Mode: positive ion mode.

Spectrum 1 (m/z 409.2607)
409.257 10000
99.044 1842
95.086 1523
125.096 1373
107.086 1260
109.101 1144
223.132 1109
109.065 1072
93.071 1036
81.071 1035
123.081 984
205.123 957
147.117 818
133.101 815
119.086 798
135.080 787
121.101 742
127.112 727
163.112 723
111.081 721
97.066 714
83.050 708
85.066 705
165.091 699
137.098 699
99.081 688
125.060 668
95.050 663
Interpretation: Best ion formula, uncertain: C23H37O6+. The call may need more than this one scan. Eluted at 277 s.
Assigned peaks: 409.257 C23H37O6+ precursor; 223.132 C13H19O3+ (C10H18O3 lost); 205.123 C13H17O2+; 165.091 C10H13O2+; 163.112 C11H15O+; 147.117 C11H15+; 135.080 C9H11O+; 133.101 C10H13+; 127.112 C8H15O+; 125.096 C8H13O+; 125.060 C7H9O2+; 123.081 C8H11O+; 121.101 C9H13+; 119.086 C9H11+; 111.081 C7H11O+; 109.101 C8H13+; 109.065 C7H9O+; 107.086 C8H11+; 99.081 C6H11O+; 99.044 C5H7O2+; 95.086 C7H11+; 95.050 C6H7O+; 83.050 C5H7O+; 81.071 C6H9+

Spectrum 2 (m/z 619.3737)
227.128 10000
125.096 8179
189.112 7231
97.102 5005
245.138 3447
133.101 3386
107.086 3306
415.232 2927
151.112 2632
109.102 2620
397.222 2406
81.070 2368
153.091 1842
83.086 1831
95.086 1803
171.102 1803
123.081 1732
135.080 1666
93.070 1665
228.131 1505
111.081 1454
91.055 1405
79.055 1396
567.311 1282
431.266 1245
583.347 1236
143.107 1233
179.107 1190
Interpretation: By mass alone: 135.080 C9H11O+, 133.101 C10H13+, 125.096 C8H13O+, 123.081 C8H11O+, 111.081 C7H11O+, 109.102 C8H13+, 107.086 C8H11+, 97.102 C7H13+, 95.086 C7H11+, 93.070 C7H9+, 91.055 C7H7+, 83.086 C6H11+, 81.070 C6H9+, 79.055 C6H7+. Eluted at 278 s.

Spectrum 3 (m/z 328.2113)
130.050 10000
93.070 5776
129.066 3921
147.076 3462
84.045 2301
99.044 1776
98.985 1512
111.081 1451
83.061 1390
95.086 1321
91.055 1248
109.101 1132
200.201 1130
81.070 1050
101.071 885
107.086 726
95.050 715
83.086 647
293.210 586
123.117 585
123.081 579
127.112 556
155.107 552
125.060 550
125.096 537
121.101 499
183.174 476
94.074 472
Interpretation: Best ion formula, uncertain: C17H30NO5+. Eluted at 279 s.
Assigned peaks: 200.201 C12H26NO+ (C5H4O4 lost); 183.174 C12H23O+ (C5H7NO4 lost); 155.107 C9H15O2+ (C8H15NO3 lost); 127.112 C8H15O+; 125.096 C8H13O+; 125.060 C7H9O2+; 123.117 C9H15+; 123.081 C8H11O+; 121.101 C9H13+; 111.081 C7H11O+; 109.101 C8H13+; 107.086 C8H11+; 99.044 C5H7O2+; 95.086 C7H11+; 95.050 C6H7O+; 93.070 C7H9+; 91.055 C7H7+; 83.086 C6H11+; 81.070 C6H9+

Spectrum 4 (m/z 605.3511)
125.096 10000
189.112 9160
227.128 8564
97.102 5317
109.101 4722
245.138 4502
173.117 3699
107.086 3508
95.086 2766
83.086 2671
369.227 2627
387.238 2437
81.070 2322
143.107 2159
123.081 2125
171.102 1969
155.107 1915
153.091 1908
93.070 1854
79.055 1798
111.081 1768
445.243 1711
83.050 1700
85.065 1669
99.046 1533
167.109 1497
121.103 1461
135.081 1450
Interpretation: Best ion formula, uncertain: C30H53O12+. Eluted at 275 s.
Assigned peaks: 445.243 C22H37O9+ (C8H16O3 lost); 387.238 C20H35O7+; 369.227 C20H33O6+; 245.138 C12H21O5+; 227.128 C12H19O4+; 189.112 C9H17O4+; 173.117 C9H17O3+; 171.102 C9H15O3+; 155.107 C9H15O2+; 153.091 C9H13O2+; 143.107 C8H15O2+; 135.081 C9H11O+; 125.096 C8H13O+; 123.081 C8H11O+; 111.081 C7H11O+; 109.101 C8H13+; 107.086 C8H11+; 97.102 C7H13+; 95.086 C7H11+; 93.070 C7H9+; 85.065 C5H9O+; 83.086 C6H11+; 83.050 C5H7O+; 81.070 C6H9+; 79.055 C6H7+

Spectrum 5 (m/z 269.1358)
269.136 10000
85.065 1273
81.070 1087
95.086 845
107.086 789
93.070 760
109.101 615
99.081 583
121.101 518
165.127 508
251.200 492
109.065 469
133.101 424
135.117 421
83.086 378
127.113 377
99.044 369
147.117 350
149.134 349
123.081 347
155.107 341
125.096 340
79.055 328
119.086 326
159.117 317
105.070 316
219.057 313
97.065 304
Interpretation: Best ion formula, uncertain: C12H22NaO5+. Eluted at 276 s.
Assigned peaks: 269.136 C12H22NaO5+ precursor; 165.127 C11H17O+ (CH5NaO4 lost); 155.107 C9H15O2+ (C3H7NaO3 lost); 147.117 C11H15+ (CH7NaO5 lost); 135.117 C10H15+ (C2H7NaO5 lost); 133.101 C10H13+ (C2H9NaO5 lost); 125.096 C8H13O+ (C4H9NaO4 lost); 123.081 C8H11O+ (C4H11NaO4 lost); 121.101 C9H13+ (C3H9NaO5 lost); 119.086 C9H11+ (C3H11NaO5 lost); 109.101 C8H13+ (C4H9NaO5 lost); 109.065 C7H9O+ (C5H13NaO4 lost); 107.086 C8H11+ (C4H11NaO5 lost); 105.070 C8H9+ (C4H13NaO5 lost); 99.081 C6H11O+ (C6H11NaO4 lost); 99.044 C5H7O2+ (C7H15NaO3 lost); 97.065 C6H9O+ (C6H13NaO4 lost); 95.086 C7H11+ (C5H11NaO5 lost); 93.070 C7H9+ (C5H13NaO5 lost); 85.065 C5H9O+ (C7H13NaO4 lost); 83.086 C6H11+ (C6H11NaO5 lost); 81.070 C6H9+ (C6H13NaO5 lost); 79.055 C6H7+ (C6H15NaO5 lost)

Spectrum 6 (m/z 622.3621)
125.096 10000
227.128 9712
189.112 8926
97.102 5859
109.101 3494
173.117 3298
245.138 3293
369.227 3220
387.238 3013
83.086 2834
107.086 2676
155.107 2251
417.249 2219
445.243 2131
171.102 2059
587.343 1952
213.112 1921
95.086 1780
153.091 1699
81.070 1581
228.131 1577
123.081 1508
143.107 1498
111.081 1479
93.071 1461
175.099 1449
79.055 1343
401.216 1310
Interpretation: Best ion formula, uncertain: C33H52NO10+. The call may need more than this one scan. Eluted at 274 s.
Assigned peaks: 445.243 C22H37O9+ (C11H15NO lost); 417.249 C21H37O8+; 401.216 C20H33O8+; 387.238 C20H35O7+; 369.227 C20H33O6+; 245.138 C12H21O5+; 227.128 C12H19O4+; 213.112 C11H17O4+; 189.112 C9H17O4+; 175.099 C11H13NO+•; 173.117 C9H17O3+; 171.102 C9H15O3+; 155.107 C9H15O2+; 153.091 C9H13O2+; 143.107 C8H15O2+; 125.096 C8H13O+; 123.081 C8H11O+; 111.081 C7H11O+; 109.101 C8H13+; 107.086 C8H11+; 97.102 C7H13+; 95.086 C7H11+; 83.086 C6H11+; 81.070 C6H9+; 79.055 C6H7+

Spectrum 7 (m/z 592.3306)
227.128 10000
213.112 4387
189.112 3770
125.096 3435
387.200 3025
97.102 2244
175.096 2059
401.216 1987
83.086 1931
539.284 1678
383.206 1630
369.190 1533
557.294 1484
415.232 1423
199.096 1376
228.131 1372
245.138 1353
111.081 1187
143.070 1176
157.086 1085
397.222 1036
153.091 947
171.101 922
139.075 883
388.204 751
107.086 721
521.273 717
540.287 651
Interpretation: Best ion formula, uncertain: C28H50NO12+. Eluted at 276 s.
Assigned peaks: 557.294 C28H45O11+ (H2O + NH3 lost); 539.284 C28H43O10+ (2 H2O + NH3 lost); 521.273 C28H41O9+ (H9NO3 lost); 415.232 C21H35O8+ (C7H15NO4 lost); 401.216 C20H33O8+ (C8H17NO4 lost); 397.222 C21H33O7+ (C7H17NO5 lost); 387.200 C19H31O8+; 383.206 C20H31O7+; 369.190 C19H29O7+; 245.138 C12H21O5+; 227.128 C12H19O4+; 213.112 C11H17O4+; 199.096 C10H15O4+; 189.112 C9H17O4+; 175.096 C8H15O4+; 171.101 C9H15O3+; 157.086 C8H13O3+; 153.091 C9H13O2+; 143.070 C7H11O3+; 139.075 C8H11O2+; 125.096 C8H13O+; 111.081 C7H11O+; 107.086 C8H11+; 97.102 C7H13+; 83.086 C6H11+

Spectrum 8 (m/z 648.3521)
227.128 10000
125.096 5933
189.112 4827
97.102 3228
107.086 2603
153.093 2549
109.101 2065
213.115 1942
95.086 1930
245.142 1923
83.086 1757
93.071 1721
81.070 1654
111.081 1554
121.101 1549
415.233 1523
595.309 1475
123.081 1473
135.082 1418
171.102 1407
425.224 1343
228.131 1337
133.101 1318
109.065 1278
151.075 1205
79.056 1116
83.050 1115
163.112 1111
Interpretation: By mass alone: 171.102 C9H15O3+, 133.101 C10H13+, 125.096 C8H13O+, 123.081 C8H11O+, 121.101 C9H13+, 111.081 C7H11O+, 109.101 C8H13+, 109.065 C7H9O+, 107.086 C8H11+, 97.102 C7H13+, 95.086 C7H11+, 83.086 C6H11+, 83.050 C5H7O+, 81.070 C6H9+. Eluted at 278 s.

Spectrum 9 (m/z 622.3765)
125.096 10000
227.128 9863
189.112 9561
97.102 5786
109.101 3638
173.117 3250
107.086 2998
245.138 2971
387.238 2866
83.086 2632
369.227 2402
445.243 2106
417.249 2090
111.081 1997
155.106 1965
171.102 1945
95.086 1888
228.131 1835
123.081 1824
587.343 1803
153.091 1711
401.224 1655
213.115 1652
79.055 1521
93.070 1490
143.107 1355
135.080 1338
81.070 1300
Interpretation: Best ion formula, uncertain: C30H56NO12+. This scan alone may not settle the call. Eluted at 277 s.
Assigned peaks: 587.343 C30H51O11+ (H2O + NH3 lost); 445.243 C22H37O9+ (C8H19NO3 lost); 417.249 C21H37O8+; 387.238 C20H35O7+; 369.227 C20H33O6+; 245.138 C12H21O5+; 227.128 C12H19O4+; 213.115 C14H15NO+•; 189.112 C9H17O4+; 173.117 C9H17O3+; 171.102 C9H15O3+; 155.106 C9H15O2+; 153.091 C9H13O2+; 143.107 C8H15O2+; 135.080 C9H11O+; 125.096 C8H13O+; 123.081 C8H11O+; 111.081 C7H11O+; 109.101 C8H13+; 107.086 C8H11+; 97.102 C7H13+; 95.086 C7H11+; 93.070 C7H9+; 83.086 C6H11+; 81.070 C6H9+; 79.055 C6H7+

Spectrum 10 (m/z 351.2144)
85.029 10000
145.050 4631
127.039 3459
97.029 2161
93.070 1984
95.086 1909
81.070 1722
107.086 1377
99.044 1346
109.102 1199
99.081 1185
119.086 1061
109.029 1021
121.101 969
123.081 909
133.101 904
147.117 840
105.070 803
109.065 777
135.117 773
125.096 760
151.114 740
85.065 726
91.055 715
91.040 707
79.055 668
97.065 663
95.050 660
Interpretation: Ion C20H31O5+, likely [M+H]+ of C20H30O5; structure open. This scan alone may not settle the call. Eluted at 275 s.
Assigned peaks: 147.117 C11H15+; 145.050 C6H9O4+; 135.117 C10H15+; 133.101 C10H13+; 127.039 C6H7O3+; 125.096 C8H13O+; 123.081 C8H11O+; 121.101 C9H13+; 119.086 C9H11+; 109.102 C8H13+; 109.065 C7H9O+; 109.029 C6H5O2+; 107.086 C8H11+; 105.070 C8H9+; 99.081 C6H11O+; 99.044 C5H7O2+; 97.065 C6H9O+; 97.029 C5H5O2+; 95.086 C7H11+; 95.050 C6H7O+; 93.070 C7H9+; 91.055 C7H7+; 91.040 C3H7O3+; 85.065 C5H9O+; 85.029 C4H5O2+; 81.070 C6H9+; 79.055 C6H7+

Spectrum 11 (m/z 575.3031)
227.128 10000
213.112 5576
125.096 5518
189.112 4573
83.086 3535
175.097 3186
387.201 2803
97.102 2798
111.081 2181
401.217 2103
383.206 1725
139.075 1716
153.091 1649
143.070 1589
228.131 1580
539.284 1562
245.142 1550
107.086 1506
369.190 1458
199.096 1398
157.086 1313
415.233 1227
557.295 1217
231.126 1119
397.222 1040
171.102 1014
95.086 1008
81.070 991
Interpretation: Best ion formula, uncertain: C28H47O12+. Eluted at 275 s.
Assigned peaks: 557.295 C28H45O11+ (H2O lost); 539.284 C28H43O10+ (2 H2O lost); 415.233 C21H35O8+ (C7H12O4 lost); 401.217 C20H33O8+ (C8H14O4 lost); 397.222 C21H33O7+ (C7H14O5 lost); 387.201 C19H31O8+ (C9H16O4 lost); 383.206 C20H31O7+ (C8H16O5 lost); 369.190 C19H29O7+; 227.128 C12H19O4+; 213.112 C11H17O4+; 199.096 C10H15O4+; 189.112 C9H17O4+; 175.097 C8H15O4+; 171.102 C9H15O3+; 157.086 C8H13O3+; 153.091 C9H13O2+; 143.070 C7H11O3+; 139.075 C8H11O2+; 125.096 C8H13O+; 111.081 C7H11O+; 107.086 C8H11+; 97.102 C7H13+; 95.086 C7H11+; 83.086 C6H11+; 81.070 C6H9+

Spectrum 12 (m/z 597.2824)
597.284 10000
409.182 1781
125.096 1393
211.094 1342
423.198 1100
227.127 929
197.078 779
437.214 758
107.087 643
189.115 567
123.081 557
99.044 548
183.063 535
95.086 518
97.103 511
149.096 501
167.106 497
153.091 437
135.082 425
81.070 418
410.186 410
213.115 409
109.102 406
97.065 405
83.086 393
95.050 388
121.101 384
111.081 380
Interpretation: By mass alone: 125.096 C8H13O+, 123.081 C8H11O+, 121.101 C9H13+, 111.081 C7H11O+, 109.102 C8H13+, 99.044 C5H7O2+, 97.065 C6H9O+, 95.086 C7H11+, 95.050 C6H7O+, 83.086 C6H11+, 81.070 C6H9+. Eluted at 276 s.

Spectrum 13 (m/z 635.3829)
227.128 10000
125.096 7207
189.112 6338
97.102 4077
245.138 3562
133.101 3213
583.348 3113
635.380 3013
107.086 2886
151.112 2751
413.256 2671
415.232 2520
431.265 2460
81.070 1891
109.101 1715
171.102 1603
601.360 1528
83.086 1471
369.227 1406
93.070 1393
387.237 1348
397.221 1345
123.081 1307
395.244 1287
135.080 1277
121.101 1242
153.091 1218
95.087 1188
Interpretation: By mass alone: 171.102 C9H15O3+, 151.112 C10H15O+, 133.101 C10H13+, 125.096 C8H13O+, 123.081 C8H11O+, 121.101 C9H13+, 109.101 C8H13+, 107.086 C8H11+, 97.102 C7H13+, 93.070 C7H9+, 83.086 C6H11+, 81.070 C6H9+. Eluted at 278 s.

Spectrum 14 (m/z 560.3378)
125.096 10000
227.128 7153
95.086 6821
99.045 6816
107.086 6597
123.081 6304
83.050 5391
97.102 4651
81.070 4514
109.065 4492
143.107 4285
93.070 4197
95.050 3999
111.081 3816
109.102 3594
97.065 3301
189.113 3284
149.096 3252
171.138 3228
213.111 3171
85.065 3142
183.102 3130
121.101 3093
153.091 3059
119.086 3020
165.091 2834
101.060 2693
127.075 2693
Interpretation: Tentative formulas, best first: C35H46NO5+ (96% of fragment height). Under C35H46NO5+: main product ions: 227.128 C12H19O4+, 213.111 C11H17O4+, 183.102 C10H15O3+, 171.138 C10H19O2+, 165.091 C10H13O2+, 153.091 C9H13O2+, 149.096 C10H13O+, 143.107 C8H15O2+, 127.075 C7H11O2+, 125.096 C8H13O+, 123.081 C8H11O+, 121.101 C9H13+, 119.086 C9H11+, 111.081 C7H11O+, 109.102 C8H13+, 109.065 C7H9O+, 107.086 C8H11+, 101.060 C5H9O2+, 99.045 C5H7O2+, 97.102 C7H13+, 97.065 C6H9O+, 95.086 C7H11+, 95.050 C6H7O+, 93.070 C7H9+, 85.065 C5H9O+, 83.050 C5H7O+, 81.070 C6H9+. Eluted at 275 s.

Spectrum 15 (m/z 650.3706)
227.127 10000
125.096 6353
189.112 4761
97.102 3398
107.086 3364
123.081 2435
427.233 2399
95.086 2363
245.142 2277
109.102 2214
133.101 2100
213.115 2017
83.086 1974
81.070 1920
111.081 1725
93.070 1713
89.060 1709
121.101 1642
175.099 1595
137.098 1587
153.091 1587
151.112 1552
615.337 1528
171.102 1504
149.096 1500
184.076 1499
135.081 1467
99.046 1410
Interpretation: Best ion formula, uncertain: C31H56NO13+. This scan alone may not settle the call. Eluted at 277 s.
Assigned peaks: 615.337 C31H51O12+ (H2O + NH3 lost); 427.233 C22H35O8+; 245.142 C15H19NO2+•; 227.127 C12H19O4+; 213.115 C14H15NO+•; 189.112 C9H17O4+; 184.076 C12H10NO+; 175.099 C11H13NO+•; 171.102 C9H15O3+; 153.091 C9H13O2+; 151.112 C10H15O+; 149.096 C10H13O+; 135.081 C9H11O+; 133.101 C10H13+; 125.096 C8H13O+; 123.081 C8H11O+; 121.101 C9H13+; 111.081 C7H11O+; 109.102 C8H13+; 107.086 C8H11+; 97.102 C7H13+; 95.086 C7H11+; 93.070 C7H9+; 89.060 C4H9O2+; 83.086 C6H11+; 81.070 C6H9+

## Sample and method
Listed for the study as a whole: Homo sapiens, environmental samples
Mass spectrometer: Orbitrap (Q-Exactive)
Study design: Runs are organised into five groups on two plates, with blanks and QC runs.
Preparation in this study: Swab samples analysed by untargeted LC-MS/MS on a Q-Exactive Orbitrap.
This injection: material: swab
